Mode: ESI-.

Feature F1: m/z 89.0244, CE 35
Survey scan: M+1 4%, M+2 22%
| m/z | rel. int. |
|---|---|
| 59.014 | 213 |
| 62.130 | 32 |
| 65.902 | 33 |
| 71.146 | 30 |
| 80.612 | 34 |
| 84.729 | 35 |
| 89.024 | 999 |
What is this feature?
Ion C3H5O3-, likely [M-H]- of C3H6O3; structure open. This scan alone may not settle the call. It comes off at 513 s.
Annotated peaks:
  59.014: C2H3O2- loss of CH2O
  89.024: C3H5O3- (precursor)
Possible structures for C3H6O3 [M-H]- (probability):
  32% Dihydroxyacetone, O=C(CO)CO
  8% 3-hydroxypropionic acid, O=C(O)CCO
  8% cyclopropane-1,1,2-triol, OC1CC1(O)O
  7% Methoxyacetic acid, COCC(=O)O
  45% something else

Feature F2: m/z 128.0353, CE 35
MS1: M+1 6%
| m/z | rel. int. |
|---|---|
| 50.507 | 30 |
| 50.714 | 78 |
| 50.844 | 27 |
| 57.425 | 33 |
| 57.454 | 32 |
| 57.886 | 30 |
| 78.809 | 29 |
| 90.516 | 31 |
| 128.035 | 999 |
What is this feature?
The ion is C5H6NO3-. This ion alone may not settle the call. It comes off at 525 s.

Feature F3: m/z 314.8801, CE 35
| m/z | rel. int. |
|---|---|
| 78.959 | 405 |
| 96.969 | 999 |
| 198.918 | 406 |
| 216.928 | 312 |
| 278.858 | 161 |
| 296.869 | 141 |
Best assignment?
Likely inorganic or metal-containing ion. The spectrum may be mixed. It comes off at 531 s.

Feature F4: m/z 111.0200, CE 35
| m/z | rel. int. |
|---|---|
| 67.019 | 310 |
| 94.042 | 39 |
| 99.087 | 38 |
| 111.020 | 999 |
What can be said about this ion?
The ion is C4H3N2O2-. The spectrum may be mixed. It comes off at 532 s.

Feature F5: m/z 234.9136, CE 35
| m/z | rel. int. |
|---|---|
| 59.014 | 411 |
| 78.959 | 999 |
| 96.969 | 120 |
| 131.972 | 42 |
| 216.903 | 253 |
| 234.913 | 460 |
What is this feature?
Likely inorganic or metal-containing ion. It comes off at 539 s.

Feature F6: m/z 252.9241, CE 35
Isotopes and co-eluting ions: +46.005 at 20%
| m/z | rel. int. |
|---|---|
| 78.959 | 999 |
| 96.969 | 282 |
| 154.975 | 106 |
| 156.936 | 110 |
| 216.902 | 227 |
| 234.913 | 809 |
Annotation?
Likely inorganic or metal-containing ion. It comes off at 540 s.

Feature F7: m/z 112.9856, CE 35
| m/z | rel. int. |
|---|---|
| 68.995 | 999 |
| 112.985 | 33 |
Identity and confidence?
Tentatively Trifluoroacetic acid, O=C(O)C(F)(F)F (C2HF3O2, [M-H]-). This scan alone may not settle the call. The spectrum may be mixed. It comes off at 544 s.
Annotated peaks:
  68.995: CF3- loss of CO2
  112.985: C2F3O2- (precursor)
Possible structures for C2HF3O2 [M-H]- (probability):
  55% Trifluoroacetic acid, O=C(O)C(F)(F)F
  5% 2,2-difluoro-2-hydroxyacetyl fluoride, O=C(F)C(O)(F)F
  3% 3,3,4-trifluorodioxetane, FC1OOC1(F)F
  37% something else

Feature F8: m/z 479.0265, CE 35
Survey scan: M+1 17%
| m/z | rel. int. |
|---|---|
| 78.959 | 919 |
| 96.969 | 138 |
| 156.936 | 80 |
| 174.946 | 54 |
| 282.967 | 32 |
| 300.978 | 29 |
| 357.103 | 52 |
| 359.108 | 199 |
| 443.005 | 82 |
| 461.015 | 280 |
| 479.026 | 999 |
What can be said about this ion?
Neutral losses: H2O to 461.015. Tentative formulas, best first: C15H17N2O12P2- 0.89; C13H20O15PS- 0.09. If right, neutral C15H18N2O12P2, [M-H]-. Assuming C15H17N2O12P2-: peaks explained: 461.015 C15H15N2O11P2-, 443.005 C15H13N2O10P2-, 174.946 C3HN2O3P2-, 96.969 H2O4P-, 78.959 O3P-. It comes off at 546 s.

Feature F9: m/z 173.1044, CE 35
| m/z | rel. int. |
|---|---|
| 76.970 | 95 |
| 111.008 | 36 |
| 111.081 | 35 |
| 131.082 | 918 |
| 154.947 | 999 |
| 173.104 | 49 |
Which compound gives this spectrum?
The ion is C6H13N4O2-. This scan alone may not settle the call. Much of the strong signal is not assigned to this ion. The spectrum may be mixed. It comes off at 550 s.

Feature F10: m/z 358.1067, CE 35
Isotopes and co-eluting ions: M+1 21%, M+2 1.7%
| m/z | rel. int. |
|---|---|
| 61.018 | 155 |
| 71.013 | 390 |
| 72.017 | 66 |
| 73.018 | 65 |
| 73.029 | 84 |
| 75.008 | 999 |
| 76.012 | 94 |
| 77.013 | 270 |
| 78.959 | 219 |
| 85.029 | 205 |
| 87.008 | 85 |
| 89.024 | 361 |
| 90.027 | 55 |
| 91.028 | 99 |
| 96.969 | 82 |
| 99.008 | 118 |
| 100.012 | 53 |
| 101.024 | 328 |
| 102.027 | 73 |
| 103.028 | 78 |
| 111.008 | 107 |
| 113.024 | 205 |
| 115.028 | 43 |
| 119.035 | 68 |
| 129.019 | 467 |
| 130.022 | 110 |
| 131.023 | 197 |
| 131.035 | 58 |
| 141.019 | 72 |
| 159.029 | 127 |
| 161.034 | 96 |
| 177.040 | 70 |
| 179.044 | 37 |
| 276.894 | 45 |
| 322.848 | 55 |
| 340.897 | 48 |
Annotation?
[M-H]- of C12H22O12; probably Lactobionic acid, O=C(O)C(O)C(O)C(OC1OC(CO)C(O)C(O)C1O)C(O)CO or a near isomer. What was isolated is the M+1 isotope of that ion. It comes off at 551 s.

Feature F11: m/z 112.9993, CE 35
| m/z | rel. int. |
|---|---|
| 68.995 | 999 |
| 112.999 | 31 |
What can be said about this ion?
Ion C3HN2O3-, likely [M-H]- of C3H2N2O3; structure open. Much of the strong signal is not assigned to this ion. The spectrum may be mixed. It comes off at 558 s.

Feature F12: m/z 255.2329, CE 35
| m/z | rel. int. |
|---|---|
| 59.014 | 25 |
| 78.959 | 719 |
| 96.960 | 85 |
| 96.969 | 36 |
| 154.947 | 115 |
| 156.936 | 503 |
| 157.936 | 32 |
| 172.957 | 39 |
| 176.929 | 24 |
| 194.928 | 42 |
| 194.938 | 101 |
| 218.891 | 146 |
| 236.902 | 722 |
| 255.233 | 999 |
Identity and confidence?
Best ion formula, uncertain: C16H31O2-. Much of the strong signal is not assigned to this ion. The spectrum may be mixed. It comes off at 561 s.

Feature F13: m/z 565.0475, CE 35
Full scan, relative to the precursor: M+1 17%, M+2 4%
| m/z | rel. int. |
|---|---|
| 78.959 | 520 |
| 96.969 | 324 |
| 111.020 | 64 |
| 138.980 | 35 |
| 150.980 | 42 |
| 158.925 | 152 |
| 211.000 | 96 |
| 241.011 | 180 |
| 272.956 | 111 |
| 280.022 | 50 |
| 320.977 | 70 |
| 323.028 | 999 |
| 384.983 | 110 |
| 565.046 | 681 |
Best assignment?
Ion C15H23N2O17P2-, likely [M-H]- of C15H24N2O17P2; structure open. It comes off at 561 s.
Annotated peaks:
  78.959: O3P-
  96.969: H2O4P-
  111.020: C4H3N2O2-
  150.980: C3H4O5P-
  211.000: C5H8O7P-
  241.011: C6H10O8P-
  272.956: C5H7O9P2-
  280.022: C8H11NO8P-
  320.977: C6H11O11P2-
  323.028: C9H12N2O9P-
  384.983: C9H11N2O11P2-
  565.046: C15H23N2O17P2- (precursor)
Possible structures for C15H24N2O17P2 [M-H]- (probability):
  30% Uridine diphosphate glucose, O=c1nc(O)ccn1C1OC(COP(=O)(O)OP(=O)(O)OC2OC(CO)C(O)C(O)C2O)C(O)C1O
  70% something else

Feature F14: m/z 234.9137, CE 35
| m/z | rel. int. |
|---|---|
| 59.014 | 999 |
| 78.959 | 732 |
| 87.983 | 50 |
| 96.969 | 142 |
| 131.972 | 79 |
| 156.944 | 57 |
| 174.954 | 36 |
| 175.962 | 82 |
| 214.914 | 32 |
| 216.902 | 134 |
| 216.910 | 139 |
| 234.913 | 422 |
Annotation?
Likely inorganic or metal-containing ion. The spectrum may be mixed. It comes off at 570 s.

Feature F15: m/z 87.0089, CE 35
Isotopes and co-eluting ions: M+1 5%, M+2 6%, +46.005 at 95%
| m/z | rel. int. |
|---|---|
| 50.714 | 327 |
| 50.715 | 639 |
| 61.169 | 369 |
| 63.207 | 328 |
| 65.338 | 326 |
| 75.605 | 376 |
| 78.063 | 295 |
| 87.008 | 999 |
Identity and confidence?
The ion is C3H3O3-. This scan alone may not settle the call. Much of the strong signal is not assigned to this ion. It comes off at 574 s.

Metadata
Species: Homo sapiens
Mass spectrometer: Thermo Orbitrap Fusion Lumos Tribrid
Clinical group: leukemia
Material: pre-infusion CD19 CAR-T cells
Method: HILIC negative mode
This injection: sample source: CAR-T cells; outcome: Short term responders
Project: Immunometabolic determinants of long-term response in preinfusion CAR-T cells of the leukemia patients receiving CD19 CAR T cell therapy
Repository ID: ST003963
